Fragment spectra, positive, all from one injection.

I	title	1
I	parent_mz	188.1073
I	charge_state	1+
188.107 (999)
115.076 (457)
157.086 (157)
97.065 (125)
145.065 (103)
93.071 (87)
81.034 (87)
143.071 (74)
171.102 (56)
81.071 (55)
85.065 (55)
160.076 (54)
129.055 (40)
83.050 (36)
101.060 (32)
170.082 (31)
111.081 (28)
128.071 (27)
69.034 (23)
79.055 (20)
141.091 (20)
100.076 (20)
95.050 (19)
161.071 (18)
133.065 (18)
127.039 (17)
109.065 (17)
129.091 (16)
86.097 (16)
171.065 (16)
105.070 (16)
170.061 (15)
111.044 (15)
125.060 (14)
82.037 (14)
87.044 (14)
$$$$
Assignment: Ion formula probably C12H14NO+. The call may need more than this one scan. Retention time: 5.2 min.

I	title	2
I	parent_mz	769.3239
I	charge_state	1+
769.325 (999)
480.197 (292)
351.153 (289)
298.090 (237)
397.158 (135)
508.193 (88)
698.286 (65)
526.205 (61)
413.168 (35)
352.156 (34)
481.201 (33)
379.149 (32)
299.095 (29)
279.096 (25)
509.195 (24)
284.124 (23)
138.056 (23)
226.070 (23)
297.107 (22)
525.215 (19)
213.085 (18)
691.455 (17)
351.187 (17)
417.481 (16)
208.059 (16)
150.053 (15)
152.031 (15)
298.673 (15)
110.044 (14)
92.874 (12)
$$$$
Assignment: Ion formula probably C31H50N6NaO15+. This ion alone may not settle the call. Retention time: 5.3 min.
Peak formulas, by exact mass: 769.325 = C31H50N6NaO15+ precursor; 526.205 = C23H32N3O11+; 508.193 = C21H31N3NaO10+; 351.153 = C12H23N4O8+; 297.107 = C11H18N2NaO6+; 213.085 = C7H14N2NaO4+; 208.059 = C8H11NNaO4+; 150.053 = C6H9NNaO2+; 138.056 = C7H8NO2+

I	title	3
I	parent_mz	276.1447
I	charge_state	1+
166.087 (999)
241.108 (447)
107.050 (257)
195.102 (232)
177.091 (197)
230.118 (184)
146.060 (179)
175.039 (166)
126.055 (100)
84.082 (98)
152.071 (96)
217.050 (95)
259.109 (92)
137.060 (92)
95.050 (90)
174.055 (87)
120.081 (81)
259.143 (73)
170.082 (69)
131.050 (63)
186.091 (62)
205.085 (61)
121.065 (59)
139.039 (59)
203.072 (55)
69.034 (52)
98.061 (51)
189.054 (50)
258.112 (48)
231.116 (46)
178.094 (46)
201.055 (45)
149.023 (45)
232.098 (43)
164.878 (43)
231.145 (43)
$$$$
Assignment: Ion formula probably C12H22NO6+. Retention time: 5.2 min.
Peak formulas, by exact mass: 241.108 = C12H17O5+ (loss of H2O + NH3); 195.102 = C11H15O3+ (loss of CH7NO3); 177.091 = C11H13O2+ (loss of CH9NO4); 174.055 = C10H8NO2+; 170.082 = C8H12NO3+; 166.087 = C9H12NO2+; 149.023 = C8H5O3+; 146.060 = C9H8NO+; 139.039 = C7H7O3+; 137.060 = C8H9O2+; 131.050 = C9H7O+; 126.055 = C6H8NO2+; 121.065 = C8H9O+; 120.081 = C8H10N+; 107.050 = C7H7O+; 98.061 = C5H8NO+; 95.050 = C6H7O+; 84.082 = C5H10N+; 69.034 = C4H5O+

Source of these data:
Organism or sample type: Cyrtopodium glutiniferum
Mass spectrometer: Q Exactive Plus
Preparation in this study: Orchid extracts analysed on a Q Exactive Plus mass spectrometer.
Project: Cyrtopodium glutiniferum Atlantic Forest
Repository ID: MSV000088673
